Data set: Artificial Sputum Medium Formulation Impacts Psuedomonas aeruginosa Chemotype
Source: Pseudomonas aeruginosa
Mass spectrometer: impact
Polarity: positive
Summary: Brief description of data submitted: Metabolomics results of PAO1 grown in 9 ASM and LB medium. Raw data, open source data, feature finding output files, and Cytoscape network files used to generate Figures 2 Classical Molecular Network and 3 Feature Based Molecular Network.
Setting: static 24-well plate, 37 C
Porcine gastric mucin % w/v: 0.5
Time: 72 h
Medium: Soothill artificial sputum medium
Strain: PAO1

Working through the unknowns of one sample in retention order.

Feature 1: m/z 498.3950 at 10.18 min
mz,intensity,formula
498.400,11,
496.399,3,
312.291,8,C19H38NO2+
272.185,8,
270.185,3,
260.164,3,
243.157,23,
242.153,100,C16H20NO+
240.159,6,C13H22NO3+
159.068,2,
Result: Ion formula probably C32H52NO3+.

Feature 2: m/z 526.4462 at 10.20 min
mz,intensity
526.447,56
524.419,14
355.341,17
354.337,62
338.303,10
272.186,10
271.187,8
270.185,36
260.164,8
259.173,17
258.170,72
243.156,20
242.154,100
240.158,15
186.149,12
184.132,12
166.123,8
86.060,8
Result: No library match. Formula candidates: C31H60NO5+ (77% of fragment height). Under C31H60NO5+: fragments: 354.337 C22H44NO2+, 338.303 C21H40NO2+, 270.185 C18H24NO+, 260.164 C16H22NO2+, 258.170 C13H24NO4+, 242.154 C16H20NO+, 240.158 C13H22NO3+, 186.149 C10H20NO2+, 184.132 C10H18NO2+, 166.123 C10H16NO+.

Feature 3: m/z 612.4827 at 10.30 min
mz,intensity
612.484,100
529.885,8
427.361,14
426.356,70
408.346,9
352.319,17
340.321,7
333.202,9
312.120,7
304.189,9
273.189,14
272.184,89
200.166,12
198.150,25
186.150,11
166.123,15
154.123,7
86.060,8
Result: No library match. No formula scored well. By mass alone: 166.123 C10H16NO+, 154.123 C9H16NO+, 86.060 C4H8NO+.

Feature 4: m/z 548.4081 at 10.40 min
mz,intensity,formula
296.200,3,
286.179,2,
284.164,2,
271.186,3,
270.184,18,C18H24NO+
269.171,21,
268.168,100,C18H22NO+
266.154,2,
184.076,3,
183.068,3,
Result: Ion formula probably C36H54NO3+.

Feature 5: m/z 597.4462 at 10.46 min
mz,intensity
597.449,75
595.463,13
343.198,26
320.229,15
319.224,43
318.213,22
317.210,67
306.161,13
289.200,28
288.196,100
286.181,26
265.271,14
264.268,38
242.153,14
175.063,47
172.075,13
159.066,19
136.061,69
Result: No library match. No formula scored well.

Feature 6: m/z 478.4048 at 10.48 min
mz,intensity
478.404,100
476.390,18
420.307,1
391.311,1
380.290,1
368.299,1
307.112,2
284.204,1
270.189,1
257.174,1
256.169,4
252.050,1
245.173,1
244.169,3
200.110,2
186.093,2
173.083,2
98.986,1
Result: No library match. Formula candidates: C30H56NOS+ (59% of fragment height).

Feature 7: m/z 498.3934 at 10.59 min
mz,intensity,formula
498.391,7,C32H52NO3+ (precursor)
354.334,4,
261.167,23,
260.163,100,C16H22NO2+
243.156,17,
242.153,84,C16H20NO+
228.196,3,
159.067,6,
Result: C32H52NO3+; most likely C32H51NO3 as [M+H]+. No structure assigned.
Candidates for C32H51NO3 [M+H]+, with the chance of each: 0.13 CCCCCCCCCCCCCCCC(=O)OCCCCCCCc1cc(=O)c2ccccc2[nH]1 (in silico); 0.87 not listed

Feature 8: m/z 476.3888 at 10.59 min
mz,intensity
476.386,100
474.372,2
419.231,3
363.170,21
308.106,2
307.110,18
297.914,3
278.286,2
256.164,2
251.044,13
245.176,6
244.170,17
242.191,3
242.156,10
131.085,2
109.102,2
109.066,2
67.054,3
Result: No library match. No formula scored well. By mass alone: 131.085 C10H11+, 67.054 C5H7+.

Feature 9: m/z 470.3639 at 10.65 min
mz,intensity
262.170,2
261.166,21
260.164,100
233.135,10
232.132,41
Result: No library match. Formula candidates: C30H48NO3+ (42% of fragment height).

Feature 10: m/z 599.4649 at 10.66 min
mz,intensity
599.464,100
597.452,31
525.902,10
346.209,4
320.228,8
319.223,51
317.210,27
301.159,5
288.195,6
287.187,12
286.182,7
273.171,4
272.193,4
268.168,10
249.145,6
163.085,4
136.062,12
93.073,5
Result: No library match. No formula scored well.

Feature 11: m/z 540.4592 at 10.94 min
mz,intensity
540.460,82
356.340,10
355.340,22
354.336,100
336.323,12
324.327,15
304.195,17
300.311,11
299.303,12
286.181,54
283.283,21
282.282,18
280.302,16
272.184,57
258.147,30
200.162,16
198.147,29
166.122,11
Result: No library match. Formula candidates: C32H62NO5+ (61% of fragment height). Under C32H62NO5+: assigned ions: 354.336 C22H44NO2+, 336.323 C22H42NO+, 324.327 C21H42NO+, 272.184 C14H26NO4+, 198.147 C11H20NO2+, 166.122 C10H16NO+.

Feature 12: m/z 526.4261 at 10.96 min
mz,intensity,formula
526.424,18,C34H56NO3+ (precursor)
524.450,3,
371.285,2,
368.261,2,
288.195,6,C18H26NO2+
272.192,3,
271.188,29,
270.184,100,C18H24NO+
269.173,18,
268.168,65,C18H22NO+
260.165,7,C16H22NO2+
184.075,3,
183.066,5,
172.076,2,
Result: C34H56NO3+; most likely C34H55NO3 as [M+H]+. No structure assigned.
Candidates for C34H55NO3 [M+H]+, with the chance of each: 0.13 CCCCCCCCCCCCCCCC(=O)OCCCCCCCCCc1cc(=O)c2ccccc2[nH]1 (in silico); 0.87 not listed

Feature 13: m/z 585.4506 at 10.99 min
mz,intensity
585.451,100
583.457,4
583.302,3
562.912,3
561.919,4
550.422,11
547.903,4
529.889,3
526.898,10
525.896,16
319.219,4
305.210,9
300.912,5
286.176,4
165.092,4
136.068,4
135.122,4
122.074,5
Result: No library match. No formula scored well. By mass alone: 165.092 C10H13O2+.

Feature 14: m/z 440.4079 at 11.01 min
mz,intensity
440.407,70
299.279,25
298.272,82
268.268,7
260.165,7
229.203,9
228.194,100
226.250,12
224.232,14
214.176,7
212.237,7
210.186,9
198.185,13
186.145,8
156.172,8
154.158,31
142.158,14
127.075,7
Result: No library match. Formula candidates: C27H54NO3+ (60% of fragment height). If right, neutral C27H53NO3, [M+H]+. Under C27H54NO3+: fragments: 298.272 C18H36NO2+, 228.194 C13H26NO2+, 212.237 C14H30N+, 210.186 C13H24NO+, 198.185 C12H24NO+, 154.158 C10H20N+, 142.158 C9H20N+, 127.075 C7H11O2+.

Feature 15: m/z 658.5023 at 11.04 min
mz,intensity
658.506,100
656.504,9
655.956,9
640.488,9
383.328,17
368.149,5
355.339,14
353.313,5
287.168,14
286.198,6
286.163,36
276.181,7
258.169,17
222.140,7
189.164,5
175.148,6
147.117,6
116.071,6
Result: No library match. No formula scored well. By mass alone: 147.117 C11H15+, 116.071 C5H10NO2+.

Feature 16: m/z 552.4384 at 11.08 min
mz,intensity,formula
552.439,19,C36H58NO3+ (precursor)
550.626,16,
313.178,4,
288.192,3,
272.199,3,
271.187,21,
270.183,100,C18H24NO+
269.172,19,
268.168,73,C18H22NO+
260.163,3,
184.076,8,C12H10NO+
183.067,8,
Result: Ion formula probably C36H58NO3+.

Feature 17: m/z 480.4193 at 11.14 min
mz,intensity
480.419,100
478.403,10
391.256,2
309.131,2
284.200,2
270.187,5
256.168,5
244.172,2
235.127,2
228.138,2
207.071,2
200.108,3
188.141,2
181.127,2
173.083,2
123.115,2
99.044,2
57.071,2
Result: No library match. No formula scored well. By mass alone: 57.071 C4H9+.

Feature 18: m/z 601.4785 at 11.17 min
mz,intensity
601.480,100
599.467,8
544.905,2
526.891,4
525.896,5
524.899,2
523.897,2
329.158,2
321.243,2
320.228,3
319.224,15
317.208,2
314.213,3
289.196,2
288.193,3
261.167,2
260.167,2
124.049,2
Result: Ion formula probably C38H65O5+. A better scan would help confirm this.

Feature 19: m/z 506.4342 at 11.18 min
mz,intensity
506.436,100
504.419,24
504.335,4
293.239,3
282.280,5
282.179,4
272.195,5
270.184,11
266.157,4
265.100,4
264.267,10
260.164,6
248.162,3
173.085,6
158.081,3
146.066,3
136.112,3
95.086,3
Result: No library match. No formula scored well. By mass alone: 158.081 C7H12NO3+, 136.112 C9H14N+, 95.086 C7H11+.

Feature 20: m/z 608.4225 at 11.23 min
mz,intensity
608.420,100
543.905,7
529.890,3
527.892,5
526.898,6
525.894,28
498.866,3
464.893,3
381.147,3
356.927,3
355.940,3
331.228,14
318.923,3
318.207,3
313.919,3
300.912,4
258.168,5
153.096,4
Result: Ion formula probably C36H60NNaO3P+. This ion alone may not settle the call.

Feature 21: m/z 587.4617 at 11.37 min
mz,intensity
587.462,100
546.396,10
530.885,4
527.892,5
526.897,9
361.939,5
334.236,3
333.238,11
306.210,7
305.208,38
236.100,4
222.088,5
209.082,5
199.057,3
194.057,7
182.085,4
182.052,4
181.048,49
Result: Ion formula probably C37H63O5+. A better scan would help confirm this.

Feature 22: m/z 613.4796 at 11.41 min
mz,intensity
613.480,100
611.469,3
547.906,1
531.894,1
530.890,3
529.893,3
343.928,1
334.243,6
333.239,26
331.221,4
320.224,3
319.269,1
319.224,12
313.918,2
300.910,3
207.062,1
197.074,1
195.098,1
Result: Ion formula probably C39H65O5+. A better scan would help confirm this.

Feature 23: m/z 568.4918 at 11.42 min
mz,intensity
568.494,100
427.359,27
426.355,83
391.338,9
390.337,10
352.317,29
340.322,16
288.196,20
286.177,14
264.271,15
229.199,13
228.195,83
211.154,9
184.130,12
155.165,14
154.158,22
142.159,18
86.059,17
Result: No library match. No formula scored well. By mass alone: 154.158 C10H20N+, 142.159 C9H20N+, 86.059 C4H8NO+.

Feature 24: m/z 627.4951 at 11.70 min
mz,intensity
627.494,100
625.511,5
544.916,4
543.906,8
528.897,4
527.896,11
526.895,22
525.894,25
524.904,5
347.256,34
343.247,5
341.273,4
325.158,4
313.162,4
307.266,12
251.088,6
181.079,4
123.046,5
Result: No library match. No formula scored well.

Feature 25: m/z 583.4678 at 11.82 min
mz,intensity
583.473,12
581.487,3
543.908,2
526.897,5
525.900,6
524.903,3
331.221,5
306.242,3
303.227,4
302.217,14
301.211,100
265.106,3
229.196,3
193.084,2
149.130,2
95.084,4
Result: Ion formula probably C38H63O4+. A better scan would help confirm this. Some main peaks are unassigned, so the spectrum may be mixed.
